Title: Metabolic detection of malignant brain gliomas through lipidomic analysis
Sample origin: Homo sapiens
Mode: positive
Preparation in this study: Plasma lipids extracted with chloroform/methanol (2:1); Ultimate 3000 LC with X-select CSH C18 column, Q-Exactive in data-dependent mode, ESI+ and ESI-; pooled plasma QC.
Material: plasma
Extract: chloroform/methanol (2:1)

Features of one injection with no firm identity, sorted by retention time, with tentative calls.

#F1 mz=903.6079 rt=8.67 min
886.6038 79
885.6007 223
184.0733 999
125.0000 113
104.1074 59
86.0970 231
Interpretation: Precursor loses H2O to 885.6007. Fragments with one fitting formula: 104.1074 C5H14NO+, 86.0970 C5H12N+.

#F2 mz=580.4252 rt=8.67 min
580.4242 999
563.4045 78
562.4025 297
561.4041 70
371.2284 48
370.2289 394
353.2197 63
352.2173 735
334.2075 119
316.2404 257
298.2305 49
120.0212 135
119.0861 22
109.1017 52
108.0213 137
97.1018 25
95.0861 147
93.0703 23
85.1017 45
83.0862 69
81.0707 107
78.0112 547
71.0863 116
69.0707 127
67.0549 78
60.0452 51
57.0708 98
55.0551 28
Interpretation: Fragments with one fitting formula: 109.1017 C8H13+, 95.0861 C7H11+, 85.1017 C6H13+, 83.0862 C6H11+, 81.0707 C6H9+, 71.0863 C5H11+, 69.0707 C5H9+, 67.0549 C5H7+, 60.0452 C2H6NO+, 57.0708 C4H9+.

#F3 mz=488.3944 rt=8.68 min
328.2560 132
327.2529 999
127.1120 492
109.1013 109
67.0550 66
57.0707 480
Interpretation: Tentative composition C27H54NO6+.
Annotated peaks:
- 57.0707 = C4H9+
- 67.0550 = C5H7+
- 109.1013 = C8H13+
- 127.1120 = C8H15O+
- 327.2529 = C19H35O4+

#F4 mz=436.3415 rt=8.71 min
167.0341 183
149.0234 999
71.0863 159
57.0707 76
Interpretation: Ion C26H46NO4+, likely [M+NH4]+ of C26H42O4; structure open. Class: Benzene and substituted derivatives.
Annotated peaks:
- 57.0707 = C4H9+
- 71.0863 = C5H11+
- 149.0234 = C8H5O3+
- 167.0341 = C8H7O4+
Structure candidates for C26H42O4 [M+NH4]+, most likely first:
- 0.11 Dinonyl phthalate, CCCCCCCCCOC(=O)c1ccccc1C(=O)OCCCCCCCCC
- 0.05 Octyl decyl phthalate, CCCCCCCCCCOC(=O)c1ccccc1C(=O)OCCCCCCCC
- 0.04 1-O-heptyl 2-O-undecyl benzene-1,2-dicarboxylate, CCCCCCCCCCCOC(=O)c1ccccc1C(=O)OCCCCCCC
- 0.03 bis(2-ethylheptyl) benzene-1,2-dicarboxylate, CCCCCC(CC)COC(=O)c1ccccc1C(=O)OCC(CC)CCCCC
- 0.77 not listed

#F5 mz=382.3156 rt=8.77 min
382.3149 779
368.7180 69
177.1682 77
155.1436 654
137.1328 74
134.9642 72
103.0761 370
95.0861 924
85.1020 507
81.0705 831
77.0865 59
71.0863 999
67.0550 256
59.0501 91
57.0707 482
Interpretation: Fragments with one fitting formula: 137.1328 C10H17+, 103.0761 C5H11O2+, 95.0861 C7H11+, 85.1020 C6H13+, 81.0705 C6H9+, 71.0863 C5H11+, 67.0550 C5H7+, 59.0501 C3H7O+, 57.0707 C4H9+.

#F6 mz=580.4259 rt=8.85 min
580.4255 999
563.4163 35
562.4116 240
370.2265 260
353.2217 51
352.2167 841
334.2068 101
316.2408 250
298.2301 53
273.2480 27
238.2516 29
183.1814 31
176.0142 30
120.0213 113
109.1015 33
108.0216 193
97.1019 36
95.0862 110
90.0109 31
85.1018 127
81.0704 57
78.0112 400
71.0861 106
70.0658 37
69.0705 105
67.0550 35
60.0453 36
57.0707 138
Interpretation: Fragments with one fitting formula: 95.0862 C7H11+, 85.1018 C6H13+, 81.0704 C6H9+, 71.0861 C5H11+, 69.0705 C5H9+, 57.0707 C4H9+.

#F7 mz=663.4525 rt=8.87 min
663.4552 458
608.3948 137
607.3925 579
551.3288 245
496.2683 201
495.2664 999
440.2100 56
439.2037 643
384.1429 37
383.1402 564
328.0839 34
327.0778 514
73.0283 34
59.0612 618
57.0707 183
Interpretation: Likely Tris(2,4-di-tert-butylphenyl)phosphate, CC(C)(C)c1ccc(OP(=O)(Oc2ccc(C(C)(C)C)cc2C(C)(C)C)Oc2ccc(C(C)(C)C)cc2C(C)(C)C)c(C(C)(C)C)c1 or a close isomer (C42H63O4P, [M+H]+). Class: Organic phosphoric acids and derivatives.
Annotated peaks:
- 57.0707 = C4H9+
- 327.0778 = C18H16O4P+
- 383.1402 = C22H24O4P+
- 439.2037 = C26H32O4P+
- 495.2664 = C30H40O4P+
- 551.3288 = C34H48O4P+
- 607.3925 = C38H56O4P+ (C4H8 lost)
- 663.4552 = C42H64O4P+ precursor
Structure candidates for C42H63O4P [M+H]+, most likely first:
- 0.35 Tris(2,4-di-tert-butylphenyl)phosphate, CC(C)(C)c1ccc(OP(=O)(Oc2ccc(C(C)(C)C)cc2C(C)(C)C)Oc2ccc(C(C)(C)C)cc2C(C)(C)C)c(C(C)(C)C)c1
- 0.05 tris(3,5-ditert-butylphenyl) phosphate, CC(C)(C)c1cc(OP(=O)(Oc2cc(C(C)(C)C)cc(C(C)(C)C)c2)Oc2cc(C(C)(C)C)cc(C(C)(C)C)c2)cc(C(C)(C)C)c1
- 0.05 tris[2-(2,4,4-trimethylpentan-2-yl)phenyl] phosphate, CC(C)(C)CC(C)(C)c1ccccc1OP(=O)(Oc1ccccc1C(C)(C)CC(C)(C)C)Oc1ccccc1C(C)(C)CC(C)(C)C
- 0.55 not listed

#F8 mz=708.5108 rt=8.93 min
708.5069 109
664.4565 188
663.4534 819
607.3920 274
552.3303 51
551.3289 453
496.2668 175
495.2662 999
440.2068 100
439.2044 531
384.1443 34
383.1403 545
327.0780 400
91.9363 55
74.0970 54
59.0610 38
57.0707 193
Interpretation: Precursor loses C2H7N to 663.4534. Fragments with one fitting formula: 74.0970 C4H12N+, 57.0707 C4H9+.

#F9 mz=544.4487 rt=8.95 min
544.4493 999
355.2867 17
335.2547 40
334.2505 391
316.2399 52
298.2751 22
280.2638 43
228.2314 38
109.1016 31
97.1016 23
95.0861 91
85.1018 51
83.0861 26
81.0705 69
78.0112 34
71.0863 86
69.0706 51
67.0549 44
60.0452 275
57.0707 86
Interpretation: Formula candidates: C31H63NO4P+ (92% of fragment height). Fragments with one fitting formula: 109.1016 C8H13+, 97.1016 C7H13+, 95.0861 C7H11+, 85.1018 C6H13+, 83.0861 C6H11+, 81.0705 C6H9+, 71.0863 C5H11+, 69.0706 C5H9+, 67.0549 C5H7+, 60.0452 C2H6NO+, 57.0707 C4H9+.

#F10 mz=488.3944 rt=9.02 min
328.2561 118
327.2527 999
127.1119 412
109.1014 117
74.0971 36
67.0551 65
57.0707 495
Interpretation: Tentative composition C27H54NO6+.
Annotated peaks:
- 57.0707 = C4H9+
- 67.0551 = C5H7+
- 109.1014 = C8H13+
- 127.1119 = C8H15O+
- 327.2527 = C19H35O4+

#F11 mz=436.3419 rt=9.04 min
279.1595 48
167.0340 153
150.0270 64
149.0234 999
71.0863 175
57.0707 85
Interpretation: Ion C26H46NO4+, likely [M+NH4]+ of C26H42O4; structure open. Class: Benzene and substituted derivatives.
Annotated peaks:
- 57.0707 = C4H9+
- 71.0863 = C5H11+
- 149.0234 = C8H5O3+
- 167.0340 = C8H7O4+
- 279.1595 = C16H23O4+
Structure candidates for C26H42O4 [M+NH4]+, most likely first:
- 0.11 Dinonyl phthalate, CCCCCCCCCOC(=O)c1ccccc1C(=O)OCCCCCCCCC
- 0.05 Octyl decyl phthalate, CCCCCCCCCCOC(=O)c1ccccc1C(=O)OCCCCCCCC
- 0.04 1-O-heptyl 2-O-undecyl benzene-1,2-dicarboxylate, CCCCCCCCCCCOC(=O)c1ccccc1C(=O)OCCCCCCC
- 0.03 bis(2-ethylheptyl) benzene-1,2-dicarboxylate, CCCCCC(CC)COC(=O)c1ccccc1C(=O)OCC(CC)CCCCC
- 0.77 not listed

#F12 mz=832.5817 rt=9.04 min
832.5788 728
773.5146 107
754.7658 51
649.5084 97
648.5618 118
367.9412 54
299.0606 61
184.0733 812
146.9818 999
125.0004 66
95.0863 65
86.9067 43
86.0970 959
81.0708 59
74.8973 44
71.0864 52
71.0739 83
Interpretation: Precursor loses C3H9N to 773.5146. Fragments with one fitting formula: 95.0863 C7H11+, 86.0970 C5H12N+, 81.0708 C6H9+, 71.0864 C5H11+.

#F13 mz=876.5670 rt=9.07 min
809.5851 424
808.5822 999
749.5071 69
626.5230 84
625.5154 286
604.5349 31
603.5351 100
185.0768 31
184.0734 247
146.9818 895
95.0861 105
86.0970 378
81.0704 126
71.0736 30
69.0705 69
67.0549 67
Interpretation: Fragments with one fitting formula: 95.0861 C7H11+, 86.0970 C5H12N+, 81.0704 C6H9+, 69.0705 C5H9+, 67.0549 C5H7+.

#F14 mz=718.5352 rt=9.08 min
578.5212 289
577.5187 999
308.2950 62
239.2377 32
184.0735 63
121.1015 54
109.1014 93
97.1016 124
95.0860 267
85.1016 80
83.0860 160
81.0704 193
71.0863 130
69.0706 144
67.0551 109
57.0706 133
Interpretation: Ion formula C39H77NO8P+; adduct and structure open. Class: Glycerophospholipids. This scan alone may not settle the call.
Annotated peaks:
- 57.0706 = C4H9+
- 67.0551 = C5H7+
- 69.0706 = C5H9+
- 71.0863 = C5H11+
- 81.0704 = C6H9+
- 83.0860 = C6H11+
- 85.1016 = C6H13+
- 95.0860 = C7H11+
- 97.1016 = C7H13+
- 109.1014 = C8H13+
- 121.1015 = C9H13+
- 308.2950 = C20H38NO+
- 577.5187 = C37H69O4+

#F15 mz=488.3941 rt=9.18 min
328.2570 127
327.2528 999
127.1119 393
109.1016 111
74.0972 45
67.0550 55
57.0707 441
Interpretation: Tentative composition C27H54NO6+.
Annotated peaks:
- 57.0707 = C4H9+
- 67.0550 = C5H7+
- 109.1016 = C8H13+
- 127.1119 = C8H15O+
- 327.2528 = C19H35O4+

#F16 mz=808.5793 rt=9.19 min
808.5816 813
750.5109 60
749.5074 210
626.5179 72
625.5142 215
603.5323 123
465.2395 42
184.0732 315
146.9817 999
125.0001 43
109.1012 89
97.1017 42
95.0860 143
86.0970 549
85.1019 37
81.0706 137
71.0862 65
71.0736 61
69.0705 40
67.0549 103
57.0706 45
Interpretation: Tentative composition C44H84NNaO8P+. Class: Glycerophospholipids.
Annotated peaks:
- 57.0706 = C4H9+
- 67.0549 = C5H7+
- 69.0705 = C5H9+
- 71.0862 = C5H11+
- 81.0706 = C6H9+
- 86.0970 = C5H12N+
- 95.0860 = C7H11+
- 97.1017 = C7H13+
- 109.1012 = C8H13+
- 146.9817 = C2H5NaO4P+
- 465.2395 = C23H39NaO6P+
- 749.5074 = C41H75NaO8P+ (C3H9N lost)
- 808.5816 = C44H84NNaO8P+ precursor

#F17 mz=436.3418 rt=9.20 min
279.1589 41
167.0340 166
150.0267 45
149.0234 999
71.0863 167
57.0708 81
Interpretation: Ion C26H46NO4+, likely [M+NH4]+ of C26H42O4; structure open. Class: Benzene and substituted derivatives.
Annotated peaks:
- 57.0708 = C4H9+
- 71.0863 = C5H11+
- 149.0234 = C8H5O3+
- 167.0340 = C8H7O4+
- 279.1589 = C16H23O4+
Structure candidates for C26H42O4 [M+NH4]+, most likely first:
- 0.11 Dinonyl phthalate, CCCCCCCCCOC(=O)c1ccccc1C(=O)OCCCCCCCCC
- 0.05 Octyl decyl phthalate, CCCCCCCCCCOC(=O)c1ccccc1C(=O)OCCCCCCCC
- 0.04 1-O-heptyl 2-O-undecyl benzene-1,2-dicarboxylate, CCCCCCCCCCCOC(=O)c1ccccc1C(=O)OCCCCCCC
- 0.03 bis(2-ethylheptyl) benzene-1,2-dicarboxylate, CCCCCC(CC)COC(=O)c1ccccc1C(=O)OCC(CC)CCCCC
- 0.77 not listed

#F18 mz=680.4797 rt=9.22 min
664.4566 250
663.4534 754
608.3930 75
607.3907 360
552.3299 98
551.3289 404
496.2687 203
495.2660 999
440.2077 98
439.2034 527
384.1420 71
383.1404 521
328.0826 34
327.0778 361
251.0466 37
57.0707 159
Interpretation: Likely Tris(2,4-di-tert-butylphenyl)phosphate, CC(C)(C)c1ccc(OP(=O)(Oc2ccc(C(C)(C)C)cc2C(C)(C)C)Oc2ccc(C(C)(C)C)cc2C(C)(C)C)c(C(C)(C)C)c1 (C42H63O4P, [M+NH4]+). Class: Organic phosphoric acids and derivatives.
Annotated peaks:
- 57.0707 = C4H9+ (piece *C(C)(C)C)
- 327.0778 = C18H16O4P+
- 383.1404 = C22H24O4P+
- 439.2034 = C26H32O4P+
- 495.2660 = C30H40O4P+
- 551.3289 = C34H48O4P+
- 607.3907 = C38H56O4P+ (C4H11N lost)
- 663.4534 = C42H64O4P+ (NH3 lost)
Structure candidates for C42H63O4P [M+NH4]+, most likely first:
- 0.86 Tris(2,4-di-tert-butylphenyl)phosphate, CC(C)(C)c1ccc(OP(=O)(Oc2ccc(C(C)(C)C)cc2C(C)(C)C)Oc2ccc(C(C)(C)C)cc2C(C)(C)C)c(C(C)(C)C)c1
- 0.14 not listed

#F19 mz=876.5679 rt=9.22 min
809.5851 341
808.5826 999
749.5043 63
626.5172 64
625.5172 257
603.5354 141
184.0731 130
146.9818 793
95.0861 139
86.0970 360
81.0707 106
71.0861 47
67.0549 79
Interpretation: Fragments with one fitting formula: 95.0861 C7H11+, 86.0970 C5H12N+, 81.0707 C6H9+, 67.0549 C5H7+.
